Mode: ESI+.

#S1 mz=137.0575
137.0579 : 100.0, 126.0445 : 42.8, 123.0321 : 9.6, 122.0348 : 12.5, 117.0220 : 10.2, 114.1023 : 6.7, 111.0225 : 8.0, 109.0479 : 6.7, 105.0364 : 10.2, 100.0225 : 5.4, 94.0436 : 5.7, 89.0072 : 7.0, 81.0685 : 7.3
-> Low-mass fragments fit 122.0348 C5H4N3O+. Retention time: 0.6 min.

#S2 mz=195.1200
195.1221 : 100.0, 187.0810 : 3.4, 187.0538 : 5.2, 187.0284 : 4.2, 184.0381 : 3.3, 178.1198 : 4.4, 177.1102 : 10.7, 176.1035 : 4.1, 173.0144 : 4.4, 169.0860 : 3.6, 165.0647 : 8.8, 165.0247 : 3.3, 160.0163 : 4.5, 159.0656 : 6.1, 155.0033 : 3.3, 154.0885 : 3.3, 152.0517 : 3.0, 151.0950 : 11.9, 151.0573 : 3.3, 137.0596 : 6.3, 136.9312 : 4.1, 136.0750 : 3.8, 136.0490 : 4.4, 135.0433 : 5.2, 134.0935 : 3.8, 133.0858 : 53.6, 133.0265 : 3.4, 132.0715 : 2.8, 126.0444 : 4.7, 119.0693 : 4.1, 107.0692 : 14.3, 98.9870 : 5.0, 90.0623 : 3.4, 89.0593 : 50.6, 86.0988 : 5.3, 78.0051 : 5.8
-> Neutral losses: H2O to 177.1102. Retention time: 0.6 min.

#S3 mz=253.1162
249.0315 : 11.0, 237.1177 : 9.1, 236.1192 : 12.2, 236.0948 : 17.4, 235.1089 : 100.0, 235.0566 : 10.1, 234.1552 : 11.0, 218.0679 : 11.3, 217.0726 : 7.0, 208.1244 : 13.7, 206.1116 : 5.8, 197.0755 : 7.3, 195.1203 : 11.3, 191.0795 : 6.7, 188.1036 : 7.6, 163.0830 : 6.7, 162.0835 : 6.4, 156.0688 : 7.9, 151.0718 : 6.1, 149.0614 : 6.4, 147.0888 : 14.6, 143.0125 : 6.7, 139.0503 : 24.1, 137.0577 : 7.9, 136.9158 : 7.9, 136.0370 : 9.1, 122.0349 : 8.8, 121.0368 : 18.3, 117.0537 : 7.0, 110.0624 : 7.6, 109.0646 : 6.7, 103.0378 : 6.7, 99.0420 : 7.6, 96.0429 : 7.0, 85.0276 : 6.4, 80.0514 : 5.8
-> Low-mass fragments fit 109.0646 C7H9O+, 85.0276 C4H5O2+. Retention time: 0.6 min.
